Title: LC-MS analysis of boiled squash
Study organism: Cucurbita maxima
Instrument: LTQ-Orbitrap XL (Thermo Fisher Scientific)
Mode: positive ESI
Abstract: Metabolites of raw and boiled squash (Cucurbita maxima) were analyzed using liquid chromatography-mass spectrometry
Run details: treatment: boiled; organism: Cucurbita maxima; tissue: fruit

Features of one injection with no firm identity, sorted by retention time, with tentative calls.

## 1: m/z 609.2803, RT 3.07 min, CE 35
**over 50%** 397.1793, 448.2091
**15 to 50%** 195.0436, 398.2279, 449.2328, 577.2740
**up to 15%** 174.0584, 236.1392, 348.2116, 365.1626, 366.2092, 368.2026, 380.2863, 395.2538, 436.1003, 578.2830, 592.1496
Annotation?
Best ion formula, uncertain: C33H41N2O9+. This scan alone may not settle the call. Estimated probability 0.81.
Candidates for C33H40N2O9 [M+H]+, with the chance of each: Reserpine, COC(=O)C1C2CC3c4[nH]c5cc(OC)ccc5c4CCN3CC2CC(OC(=O)c2cc(OC)c(OC)c(OC)c2)C1OC 0.23; Methoserpidine, COC(=O)C1C2CC3c4[nH]c5ccc(OC)cc5c4CCN3CC2CC(OC(=O)c2cc(OC)c(OC)c(OC)c2)C1OC 0.16; COC(=O)C1C2CC3c4[nH]c5cc(CO)ccc5c4CCN3CC2CC(OC(=O)c2cc(OC)c(OC)c(OC)c2)C1OC 0.03; COC(=O)C1C2CC3C4N=c5cc(OC)ccc5=C4CCN3CC2CC(OC(=O)c2cc(OC)c(OC)c(OC)c2)C1OC 0.03; none of these 0.55
Annotated peaks: 449.2328: C28H33O5+; 436.1003: C23H18NO8+; 395.2538: C21H35N2O5+; 368.2026: C26H26NO+; 195.0436: C13H7O2+

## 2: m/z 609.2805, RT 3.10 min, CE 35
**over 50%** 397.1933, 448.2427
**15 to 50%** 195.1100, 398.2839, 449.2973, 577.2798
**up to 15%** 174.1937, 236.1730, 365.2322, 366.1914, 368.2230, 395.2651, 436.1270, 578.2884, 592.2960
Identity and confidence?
Tentatively Reserpine, COC(=O)C1C2CC3c4[nH]c5cc(OC)ccc5c4CCN3CC2CC(OC(=O)c2cc(OC)c(OC)c(OC)c2)C1OC (C33H40N2O9, [M+H]+). This scan alone may not settle the call. Estimated probability 0.51.
Candidates for C33H40N2O9 [M+H]+, with the chance of each: Reserpine, COC(=O)C1C2CC3c4[nH]c5cc(OC)ccc5c4CCN3CC2CC(OC(=O)c2cc(OC)c(OC)c(OC)c2)C1OC 0.51; Methoserpidine, COC(=O)C1C2CC3c4[nH]c5ccc(OC)cc5c4CCN3CC2CC(OC(=O)c2cc(OC)c(OC)c(OC)c2)C1OC 0.16; none of these 0.33
Annotated peaks: 398.2839: C29H36N+; 368.2230: C23H30NO3+; 366.1914: C19H28NO6+; 365.2322: C21H33O5+

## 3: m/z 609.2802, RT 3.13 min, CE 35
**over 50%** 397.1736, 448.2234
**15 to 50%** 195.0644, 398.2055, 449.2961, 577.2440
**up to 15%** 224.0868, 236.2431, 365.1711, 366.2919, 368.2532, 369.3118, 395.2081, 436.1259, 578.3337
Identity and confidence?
Likely Reserpine, COC(=O)C1C2CC3c4[nH]c5cc(OC)ccc5c4CCN3CC2CC(OC(=O)c2cc(OC)c(OC)c(OC)c2)C1OC or a close isomer (C33H40N2O9, [M+H]+). This scan alone may not settle the call. Estimated probability 0.80.
Candidates for C33H40N2O9 [M+H]+, with the chance of each: Reserpine, COC(=O)C1C2CC3c4[nH]c5cc(OC)ccc5c4CCN3CC2CC(OC(=O)c2cc(OC)c(OC)c(OC)c2)C1OC 0.40; Methoserpidine, COC(=O)C1C2CC3c4[nH]c5ccc(OC)cc5c4CCN3CC2CC(OC(=O)c2cc(OC)c(OC)c(OC)c2)C1OC 0.14; COC(=O)C1=C(OC)C(OC(=O)c2cc(OC)c(OC)c(OC)c2)CC2CN3CCC4c5ccc(OC)cc5NC4C3CC12 0.04; none of these 0.42
Annotated peaks: 397.1736: C22H25N2O5+; 365.1711: C18H25N2O6+; 195.0644: C10H11O4+

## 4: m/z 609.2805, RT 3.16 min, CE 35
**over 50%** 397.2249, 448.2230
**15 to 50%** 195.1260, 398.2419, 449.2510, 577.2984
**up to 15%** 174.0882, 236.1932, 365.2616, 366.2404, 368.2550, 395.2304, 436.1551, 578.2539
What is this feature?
Likely Reserpine, COC(=O)C1C2CC3c4[nH]c5cc(OC)ccc5c4CCN3CC2CC(OC(=O)c2cc(OC)c(OC)c(OC)c2)C1OC or a close isomer (C33H40N2O9, [M+H]+). This scan alone may not settle the call. Estimated probability 0.76.
Candidates for C33H40N2O9 [M+H]+, with the chance of each: Reserpine, COC(=O)C1C2CC3c4[nH]c5cc(OC)ccc5c4CCN3CC2CC(OC(=O)c2cc(OC)c(OC)c(OC)c2)C1OC 0.40; Methoserpidine, COC(=O)C1C2CC3c4[nH]c5ccc(OC)cc5c4CCN3CC2CC(OC(=O)c2cc(OC)c(OC)c(OC)c2)C1OC 0.14; COC(=O)C1=C(OC)C(OC(=O)c2cc(OC)c(OC)c(OC)c2)CC2CN3CCC4c5ccc(OC)cc5NC4C3CC12 0.03; none of these 0.43

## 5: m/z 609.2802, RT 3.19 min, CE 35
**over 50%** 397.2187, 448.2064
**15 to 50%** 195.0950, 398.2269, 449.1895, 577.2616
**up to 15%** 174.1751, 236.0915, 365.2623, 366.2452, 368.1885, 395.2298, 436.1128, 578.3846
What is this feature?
Best ion formula, uncertain: C33H41N2O9+.

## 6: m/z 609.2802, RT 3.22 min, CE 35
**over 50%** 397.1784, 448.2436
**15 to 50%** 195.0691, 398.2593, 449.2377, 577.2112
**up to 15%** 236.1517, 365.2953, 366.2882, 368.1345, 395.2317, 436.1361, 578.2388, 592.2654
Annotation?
Likely Reserpine, COC(=O)C1C2CC3c4[nH]c5cc(OC)ccc5c4CCN3CC2CC(OC(=O)c2cc(OC)c(OC)c(OC)c2)C1OC or a close isomer (C33H40N2O9, [M+H]+). This scan alone may not settle the call. Estimated probability 0.81.
Candidates for C33H40N2O9 [M+H]+, with the chance of each: Reserpine, COC(=O)C1C2CC3c4[nH]c5cc(OC)ccc5c4CCN3CC2CC(OC(=O)c2cc(OC)c(OC)c(OC)c2)C1OC 0.40; Methoserpidine, COC(=O)C1C2CC3c4[nH]c5ccc(OC)cc5c4CCN3CC2CC(OC(=O)c2cc(OC)c(OC)c(OC)c2)C1OC 0.18; none of these 0.42
Annotated peaks: 578.2388: C32H36NO9+ (loss of CH5N); 436.1361: C24H22NO7+; 395.2317: C24H31N2O3+; 368.1345: C17H22NO8+; 365.2953: C25H37N2+

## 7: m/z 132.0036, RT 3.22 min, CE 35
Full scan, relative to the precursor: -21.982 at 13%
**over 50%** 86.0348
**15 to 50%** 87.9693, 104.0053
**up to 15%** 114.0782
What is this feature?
Likely inorganic or metal-containing ion. This scan alone may not settle the call. Estimated probability 0.78.

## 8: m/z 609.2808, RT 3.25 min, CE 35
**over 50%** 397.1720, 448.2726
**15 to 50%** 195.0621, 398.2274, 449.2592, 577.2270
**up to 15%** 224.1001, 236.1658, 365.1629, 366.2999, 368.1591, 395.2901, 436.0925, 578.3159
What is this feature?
Best ion formula, uncertain: C33H41N2O9+. Estimated probability 0.52.
Candidates for C33H40N2O9 [M+H]+, with the chance of each: Methoserpidine, COC(=O)C1C2CC3c4[nH]c5ccc(OC)cc5c4CCN3CC2CC(OC(=O)c2cc(OC)c(OC)c(OC)c2)C1OC 0.23; Reserpine, COC(=O)C1C2CC3c4[nH]c5cc(OC)ccc5c4CCN3CC2CC(OC(=O)c2cc(OC)c(OC)c(OC)c2)C1OC 0.04; none of these 0.73
Annotated peaks: 449.2592: C31H33N2O+; 236.1658: C14H22NO2+; 195.0621: C5H11N2O6+

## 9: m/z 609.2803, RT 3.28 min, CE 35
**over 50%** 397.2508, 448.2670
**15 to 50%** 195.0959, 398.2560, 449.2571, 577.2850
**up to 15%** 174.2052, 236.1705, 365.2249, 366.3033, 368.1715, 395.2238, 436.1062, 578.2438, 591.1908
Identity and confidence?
Likely Reserpine, COC(=O)C1C2CC3c4[nH]c5cc(OC)ccc5c4CCN3CC2CC(OC(=O)c2cc(OC)c(OC)c(OC)c2)C1OC or a close isomer (C33H40N2O9, [M+H]+). This scan alone may not settle the call. Estimated probability 0.78.
Candidates for C33H40N2O9 [M+H]+, with the chance of each: Reserpine, COC(=O)C1C2CC3c4[nH]c5cc(OC)ccc5c4CCN3CC2CC(OC(=O)c2cc(OC)c(OC)c(OC)c2)C1OC 0.40; Methoserpidine, COC(=O)C1C2CC3c4[nH]c5ccc(OC)cc5c4CCN3CC2CC(OC(=O)c2cc(OC)c(OC)c(OC)c2)C1OC 0.11; none of these 0.49
Annotated peaks: 578.2438: C32H36NO9+ (loss of CH5N); 436.1062: C23H18NO8+; 368.1715: C18H26NO7+; 195.0959: C6H15N2O5+

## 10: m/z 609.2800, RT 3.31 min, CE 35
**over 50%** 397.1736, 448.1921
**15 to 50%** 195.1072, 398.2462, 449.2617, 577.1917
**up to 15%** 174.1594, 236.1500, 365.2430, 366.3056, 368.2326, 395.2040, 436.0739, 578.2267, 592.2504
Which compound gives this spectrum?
Likely Reserpine, COC(=O)C1C2CC3c4[nH]c5cc(OC)ccc5c4CCN3CC2CC(OC(=O)c2cc(OC)c(OC)c(OC)c2)C1OC or a close isomer (C33H40N2O9, [M+H]+). This scan alone may not settle the call. Estimated probability 0.78.
Candidates for C33H40N2O9 [M+H]+, with the chance of each: Reserpine, COC(=O)C1C2CC3c4[nH]c5cc(OC)ccc5c4CCN3CC2CC(OC(=O)c2cc(OC)c(OC)c(OC)c2)C1OC 0.40; Methoserpidine, COC(=O)C1C2CC3c4[nH]c5ccc(OC)cc5c4CCN3CC2CC(OC(=O)c2cc(OC)c(OC)c(OC)c2)C1OC 0.11; none of these 0.49
Annotated peaks: 398.2462: C28H32NO+; 397.1736: C22H25N2O5+; 365.2430: C20H33N2O4+; 236.1500: C10H22NO5+

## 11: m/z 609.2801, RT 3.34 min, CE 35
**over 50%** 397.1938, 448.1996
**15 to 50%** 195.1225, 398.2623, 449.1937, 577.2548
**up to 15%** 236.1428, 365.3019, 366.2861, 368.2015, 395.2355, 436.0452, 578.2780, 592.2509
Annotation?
Tentatively Reserpine, COC(=O)C1C2CC3c4[nH]c5cc(OC)ccc5c4CCN3CC2CC(OC(=O)c2cc(OC)c(OC)c(OC)c2)C1OC (C33H40N2O9, [M+H]+). Estimated probability 0.62.
Candidates for C33H40N2O9 [M+H]+, with the chance of each: Reserpine, COC(=O)C1C2CC3c4[nH]c5cc(OC)ccc5c4CCN3CC2CC(OC(=O)c2cc(OC)c(OC)c(OC)c2)C1OC 0.62; none of these 0.38
Annotated peaks: 577.2548: C32H37N2O8+ (loss of CH4O); 368.2015: C26H26NO+; 236.1428: C17H18N+; 195.1225: C8H19O5+

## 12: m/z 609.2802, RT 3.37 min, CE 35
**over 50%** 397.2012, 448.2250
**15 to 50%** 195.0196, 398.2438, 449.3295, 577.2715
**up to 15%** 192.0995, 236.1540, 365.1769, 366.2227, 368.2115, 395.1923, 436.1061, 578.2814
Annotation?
Likely Reserpine, COC(=O)C1C2CC3c4[nH]c5cc(OC)ccc5c4CCN3CC2CC(OC(=O)c2cc(OC)c(OC)c(OC)c2)C1OC or a close isomer (C33H40N2O9, [M+H]+). This scan alone may not settle the call. Estimated probability 0.77.
Candidates for C33H40N2O9 [M+H]+, with the chance of each: Reserpine, COC(=O)C1C2CC3c4[nH]c5cc(OC)ccc5c4CCN3CC2CC(OC(=O)c2cc(OC)c(OC)c(OC)c2)C1OC 0.40; Methoserpidine, COC(=O)C1C2CC3c4[nH]c5ccc(OC)cc5c4CCN3CC2CC(OC(=O)c2cc(OC)c(OC)c(OC)c2)C1OC 0.14; COC(=O)C1=C(OC)C(OC(=O)c2cc(OC)c(OC)c(OC)c2)CC2CN3CCC4c5ccc(OC)cc5NC4C3CC12 0.04; none of these 0.42
Annotated peaks: 448.2250: C31H30NO2+; 436.1061: C23H18NO8+; 397.2012: C24H29O5+; 366.2227: C27H28N+; 365.1769: C23H25O4+

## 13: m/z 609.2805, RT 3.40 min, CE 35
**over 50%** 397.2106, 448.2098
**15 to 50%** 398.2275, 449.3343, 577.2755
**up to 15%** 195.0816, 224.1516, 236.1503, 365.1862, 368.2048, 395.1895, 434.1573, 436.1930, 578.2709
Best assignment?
Tentatively Reserpine, COC(=O)C1C2CC3c4[nH]c5cc(OC)ccc5c4CCN3CC2CC(OC(=O)c2cc(OC)c(OC)c(OC)c2)C1OC (C33H40N2O9, [M+H]+). Estimated probability 0.56.
Candidates for C33H40N2O9 [M+H]+, with the chance of each: Reserpine, COC(=O)C1C2CC3c4[nH]c5cc(OC)ccc5c4CCN3CC2CC(OC(=O)c2cc(OC)c(OC)c(OC)c2)C1OC 0.56; Methoserpidine, COC(=O)C1C2CC3c4[nH]c5ccc(OC)cc5c4CCN3CC2CC(OC(=O)c2cc(OC)c(OC)c(OC)c2)C1OC 0.16; COC(=O)C1=C(OC)C(OC(=O)c2cc(OC)c(OC)c(OC)c2)CC2CN3CCC4c5ccc(OC)cc5NC4C3CC12 0.03; none of these 0.25
Annotated peaks: 448.2098: C27H30NO5+; 436.1930: C22H30NO8+; 397.2106: C23H29N2O4+; 368.2048: C19H30NO6+; 365.1862: C22H25N2O3+; 236.1503: C10H22NO5+; 195.0816: C14H11O+

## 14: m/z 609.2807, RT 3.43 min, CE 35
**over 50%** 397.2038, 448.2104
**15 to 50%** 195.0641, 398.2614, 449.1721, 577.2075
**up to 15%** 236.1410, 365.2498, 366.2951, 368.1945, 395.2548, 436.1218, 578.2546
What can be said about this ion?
Tentatively Reserpine, COC(=O)C1C2CC3c4[nH]c5cc(OC)ccc5c4CCN3CC2CC(OC(=O)c2cc(OC)c(OC)c(OC)c2)C1OC (C33H40N2O9, [M+H]+). This scan alone may not settle the call. Estimated probability 0.53.
Candidates for C33H40N2O9 [M+H]+, with the chance of each: Reserpine, COC(=O)C1C2CC3c4[nH]c5cc(OC)ccc5c4CCN3CC2CC(OC(=O)c2cc(OC)c(OC)c(OC)c2)C1OC 0.53; Methoserpidine, COC(=O)C1C2CC3c4[nH]c5ccc(OC)cc5c4CCN3CC2CC(OC(=O)c2cc(OC)c(OC)c(OC)c2)C1OC 0.06; none of these 0.41
Annotated peaks: 448.2104: C27H30NO5+; 195.0641: C10H11O4+

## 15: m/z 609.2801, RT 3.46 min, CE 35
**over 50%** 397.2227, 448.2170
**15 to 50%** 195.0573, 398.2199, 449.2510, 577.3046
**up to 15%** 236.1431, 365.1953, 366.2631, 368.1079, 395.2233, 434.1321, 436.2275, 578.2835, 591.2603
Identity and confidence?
Tentatively Reserpine, COC(=O)C1C2CC3c4[nH]c5cc(OC)ccc5c4CCN3CC2CC(OC(=O)c2cc(OC)c(OC)c(OC)c2)C1OC (C33H40N2O9, [M+H]+). This scan alone may not settle the call. Estimated probability 0.50.
Candidates for C33H40N2O9 [M+H]+, with the chance of each: Reserpine, COC(=O)C1C2CC3c4[nH]c5cc(OC)ccc5c4CCN3CC2CC(OC(=O)c2cc(OC)c(OC)c(OC)c2)C1OC 0.50; Methoserpidine, COC(=O)C1C2CC3c4[nH]c5ccc(OC)cc5c4CCN3CC2CC(OC(=O)c2cc(OC)c(OC)c(OC)c2)C1OC 0.26; none of these 0.24
Annotated peaks: 436.2275: C30H30NO2+; 397.2227: C21H33O7+; 395.2233: C25H31O4+; 236.1431: C17H18N+
